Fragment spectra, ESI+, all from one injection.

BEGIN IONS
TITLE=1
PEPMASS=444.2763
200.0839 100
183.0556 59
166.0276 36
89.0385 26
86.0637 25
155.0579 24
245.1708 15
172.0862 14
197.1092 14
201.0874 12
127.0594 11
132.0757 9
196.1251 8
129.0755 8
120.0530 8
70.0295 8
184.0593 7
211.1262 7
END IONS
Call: Fragments with one fitting formula: 89.0385 C7H5+. No confident formula. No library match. RT 2.7 min.

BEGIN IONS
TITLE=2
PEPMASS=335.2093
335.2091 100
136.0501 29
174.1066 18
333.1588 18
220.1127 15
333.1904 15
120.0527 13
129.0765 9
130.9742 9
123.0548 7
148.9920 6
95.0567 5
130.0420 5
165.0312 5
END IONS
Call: Fragments with one fitting formula: 136.0501 C6H6N3O+, 123.0548 C6H7N2O+. No confident formula. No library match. RT 4.4 min.

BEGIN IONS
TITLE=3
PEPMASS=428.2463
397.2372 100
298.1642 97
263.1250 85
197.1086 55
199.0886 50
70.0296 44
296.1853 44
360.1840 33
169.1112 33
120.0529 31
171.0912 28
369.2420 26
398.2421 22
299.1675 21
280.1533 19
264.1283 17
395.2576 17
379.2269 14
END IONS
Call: Precursor loses C5H8 to 360.1840. Fragments with one fitting formula: 171.0912 C11H11N2+. No confident formula. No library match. RT 3.3 min.

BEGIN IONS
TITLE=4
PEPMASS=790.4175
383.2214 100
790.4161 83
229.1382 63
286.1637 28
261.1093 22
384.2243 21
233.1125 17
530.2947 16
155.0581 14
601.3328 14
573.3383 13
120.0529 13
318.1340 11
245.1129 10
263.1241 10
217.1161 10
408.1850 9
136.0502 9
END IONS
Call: Fragments with one fitting formula: 136.0502 C6H6N3O+. No confident formula. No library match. RT 3.3 min.

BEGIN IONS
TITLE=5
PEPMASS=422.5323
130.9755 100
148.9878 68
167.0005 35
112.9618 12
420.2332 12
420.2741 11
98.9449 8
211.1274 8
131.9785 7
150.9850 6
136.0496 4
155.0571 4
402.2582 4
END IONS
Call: Likely inorganic or metal-containing ion. Confidence 0.80. RT 4.3 min.

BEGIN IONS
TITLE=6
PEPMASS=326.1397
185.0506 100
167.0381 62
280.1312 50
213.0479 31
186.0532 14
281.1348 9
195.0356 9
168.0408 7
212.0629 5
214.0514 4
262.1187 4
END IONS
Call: Best ion formula, uncertain: C19H20NO4+. Much of the strong signal is not assigned to this ion. RT 4.6 min.

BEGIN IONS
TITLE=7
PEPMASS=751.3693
489.2310 100 C19H33N6O9+
751.3679 84 C38H51N6O10+ (precursor)
263.1250 84 C11H15N6O2+
326.1611 61 C17H20N5O2+
261.1090 52
233.1123 33 C9H17N2O5+
490.2343 31
197.1090 29
360.1834 29 C23H24N2O2+•
166.0642 28 C12H8N+
169.1116 24
461.2346 19 C18H33N6O8+
136.0500 18 C6H6N3O+
209.0738 14
264.1283 14
392.1738 13
342.1724 12
588.3011 12 C29H42N5O8+
END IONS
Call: Best ion formula, uncertain: C38H51N6O10+. This spectrum alone may not be enough to confirm it. Confidence 0.53. RT 3.1 min.
Chance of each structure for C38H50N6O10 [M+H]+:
CC(C)C(NC(=O)C1CCCN1C(=O)C(N)Cc1ccc(O)cc1)C(=O)NC(CCC(=O)O)C(=O)N1CCCC1C(=O)NC(Cc1ccccc1)C(=O)O (35%)
something else (65%)

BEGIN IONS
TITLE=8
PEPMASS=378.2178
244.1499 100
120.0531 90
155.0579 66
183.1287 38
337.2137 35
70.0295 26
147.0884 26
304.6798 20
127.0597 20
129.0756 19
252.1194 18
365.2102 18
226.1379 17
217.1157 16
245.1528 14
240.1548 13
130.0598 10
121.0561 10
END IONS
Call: No confident formula. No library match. RT 2.7 min.

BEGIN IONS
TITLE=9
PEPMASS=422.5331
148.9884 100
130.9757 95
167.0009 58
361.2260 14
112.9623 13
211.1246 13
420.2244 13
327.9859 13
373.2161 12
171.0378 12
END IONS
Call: Likely inorganic or metal-containing ion. Confidence 0.80. RT 5.5 min.

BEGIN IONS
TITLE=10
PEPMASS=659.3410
344.1724 100 C17H22N5O3+
227.0860 45 C18H11+
169.0753 37 C11H9N2+
659.3409 30 C32H47N6O9+ (precursor)
199.0886 20
345.1754 20
141.0772 20 C5H9N4O+
229.1017 15
120.0530 15
491.2467 15 C19H35N6O9+
245.1113 11 C8H15N5O4+•
316.1552 10
217.1160 9
247.1136 8
70.0298 7
298.1433 6 C18H20NO3+
326.1611 6 C17H20N5O2+
228.0894 6
END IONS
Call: Best ion formula, uncertain: C32H47N6O9+. This spectrum alone may not be enough to confirm it. Confidence 0.76. RT 3.0 min.
Chance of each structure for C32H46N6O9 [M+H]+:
CC(N)C(=O)N1CCCC1C(=O)NC(Cc1ccccc1)C(=O)N1CCCC1C(=O)NC(CCC(=O)O)C(=O)NC(C(=O)O)C(C)C (in silico) (17%)
something else (83%)

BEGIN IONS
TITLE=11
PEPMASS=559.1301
559.1295 100 C26H25ClN6NaO3S+ (precursor)
358.0579 6
225.0437 4
225.0246 4 C10H10ClN2S+
301.0494 4
299.0506 4
284.9977 3
263.1274 2
286.9956 2
356.0561 2
372.0928 2 C19H19ClN3OS+
227.0239 2
300.0468 2
224.0457 2
223.0396 2
357.0614 2 C17H11ClN6Na+
END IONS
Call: Best ion formula, uncertain: C26H25ClN6NaO3S+. A better scan would help confirm this. Confidence 0.69. RT 6.2 min.
Chance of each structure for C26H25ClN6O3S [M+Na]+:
N#CCCN(C1CCCC1)S(=O)(=O)c1ccc(Nc2ncc3c(n2)-c2ccc(Cl)cc2NC(=O)C3)cc1 (8%)
[C-]#[N+]CCN(C1CCCC1)S(=O)(=O)c1ccc(Nc2ncc3c(n2)-c2ccc(Cl)cc2NC(=O)C3)cc1 (3%)
something else (89%)

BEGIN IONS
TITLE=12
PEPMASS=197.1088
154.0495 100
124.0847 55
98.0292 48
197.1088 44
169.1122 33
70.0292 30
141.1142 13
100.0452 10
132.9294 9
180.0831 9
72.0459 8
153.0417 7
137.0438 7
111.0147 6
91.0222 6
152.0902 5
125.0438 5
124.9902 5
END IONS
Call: No confident formula. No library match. RT 4.0 min.

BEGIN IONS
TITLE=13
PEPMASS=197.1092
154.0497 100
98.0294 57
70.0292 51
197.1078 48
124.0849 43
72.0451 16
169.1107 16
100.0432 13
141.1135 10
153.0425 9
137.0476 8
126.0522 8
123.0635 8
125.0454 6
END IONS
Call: No confident formula. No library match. RT 5.8 min.

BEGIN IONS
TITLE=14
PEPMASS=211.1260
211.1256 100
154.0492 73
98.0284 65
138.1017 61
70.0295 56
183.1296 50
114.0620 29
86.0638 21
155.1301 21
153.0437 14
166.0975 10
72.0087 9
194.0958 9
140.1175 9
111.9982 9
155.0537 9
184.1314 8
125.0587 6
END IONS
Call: Precursor loses CO to 183.1296. No confident formula. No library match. RT 5.2 min.

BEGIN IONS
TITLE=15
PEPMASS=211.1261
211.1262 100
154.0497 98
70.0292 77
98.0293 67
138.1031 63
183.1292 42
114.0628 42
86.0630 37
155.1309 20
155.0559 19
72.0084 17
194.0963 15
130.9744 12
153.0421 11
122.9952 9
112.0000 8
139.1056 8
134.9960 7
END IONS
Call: No confident formula. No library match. RT 4.5 min.

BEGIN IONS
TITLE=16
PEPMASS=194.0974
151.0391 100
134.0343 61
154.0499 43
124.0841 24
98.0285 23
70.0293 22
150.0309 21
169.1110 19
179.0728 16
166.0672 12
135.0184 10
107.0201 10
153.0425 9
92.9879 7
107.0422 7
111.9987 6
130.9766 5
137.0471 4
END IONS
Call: No confident formula. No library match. RT 4.4 min.

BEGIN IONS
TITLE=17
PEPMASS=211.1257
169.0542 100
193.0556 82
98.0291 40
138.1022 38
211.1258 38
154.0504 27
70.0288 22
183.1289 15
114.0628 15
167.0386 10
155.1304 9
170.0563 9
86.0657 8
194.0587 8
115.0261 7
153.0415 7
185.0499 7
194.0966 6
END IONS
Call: No confident formula. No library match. RT 4.0 min.

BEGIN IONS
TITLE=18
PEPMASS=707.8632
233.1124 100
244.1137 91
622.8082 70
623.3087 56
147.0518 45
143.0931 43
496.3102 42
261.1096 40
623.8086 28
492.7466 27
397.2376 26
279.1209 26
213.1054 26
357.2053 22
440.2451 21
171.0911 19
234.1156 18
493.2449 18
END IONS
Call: Fragments with one fitting formula: 171.0911 C11H11N2+, 143.0931 C5H11N4O+. No confident formula. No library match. RT 2.8 min.

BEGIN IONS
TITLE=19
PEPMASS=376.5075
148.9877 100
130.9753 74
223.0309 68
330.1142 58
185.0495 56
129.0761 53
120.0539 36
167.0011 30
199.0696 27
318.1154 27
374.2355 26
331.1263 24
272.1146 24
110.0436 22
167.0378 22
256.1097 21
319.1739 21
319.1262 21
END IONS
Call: Likely inorganic or metal-containing ion. A better scan would help confirm this. Confidence 0.78. RT 4.1 min.

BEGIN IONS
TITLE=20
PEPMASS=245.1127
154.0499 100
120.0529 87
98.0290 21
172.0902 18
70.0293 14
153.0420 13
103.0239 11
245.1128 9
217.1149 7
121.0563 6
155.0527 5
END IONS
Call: Precursor loses C3H9NO2 to 154.0499. Fragments with one fitting formula: 154.0499 C7H8NO3+. No confident formula. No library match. RT 2.9 min.

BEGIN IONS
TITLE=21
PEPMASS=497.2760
497.2751 100 C26H34N8NaO+ (precursor)
441.2130 30 C22H26N8NaO+
442.2150 10
385.1452 2
495.2010 2
273.0904 2
END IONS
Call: Best ion formula, uncertain: C26H34N8NaO+. A better scan would help confirm this. Confidence 0.78. RT 5.7 min.

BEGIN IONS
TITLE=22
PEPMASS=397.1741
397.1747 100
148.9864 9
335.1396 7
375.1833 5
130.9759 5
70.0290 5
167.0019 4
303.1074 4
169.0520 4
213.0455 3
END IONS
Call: Best ion formula, uncertain: C20H26N2NaO5+. A better scan would help confirm this. RT 4.6 min.

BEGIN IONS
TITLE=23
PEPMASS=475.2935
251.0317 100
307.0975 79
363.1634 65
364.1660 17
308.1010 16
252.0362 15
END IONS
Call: Best ion formula, uncertain: C26H35N8O+. This ion alone may not settle the call. Much of the strong signal is not assigned to this ion. RT 5.7 min.

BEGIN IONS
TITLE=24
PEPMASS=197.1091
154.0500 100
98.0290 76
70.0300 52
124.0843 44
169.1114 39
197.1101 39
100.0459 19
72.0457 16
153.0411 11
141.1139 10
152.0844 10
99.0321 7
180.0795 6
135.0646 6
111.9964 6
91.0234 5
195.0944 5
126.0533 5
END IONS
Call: No confident formula. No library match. RT 4.7 min.

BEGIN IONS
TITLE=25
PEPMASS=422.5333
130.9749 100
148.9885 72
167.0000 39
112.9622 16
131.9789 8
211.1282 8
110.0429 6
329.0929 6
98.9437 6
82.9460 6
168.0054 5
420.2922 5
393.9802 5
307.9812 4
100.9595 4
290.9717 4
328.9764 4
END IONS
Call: Likely inorganic or metal-containing ion. Confidence 0.80. RT 5.0 min.

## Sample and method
Source given for the study: Skin microbe isolates
Mass spectrometer: impact HD
Study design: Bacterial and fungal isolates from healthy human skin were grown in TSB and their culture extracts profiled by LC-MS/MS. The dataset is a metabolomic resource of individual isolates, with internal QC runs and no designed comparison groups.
Setting: human skin isolate
Extract: SPE HLB, 100% MeOH elution
Medium: TSB
Material: culture extract of skin isolate
Dataset: Human Skin Microbiome Isolates
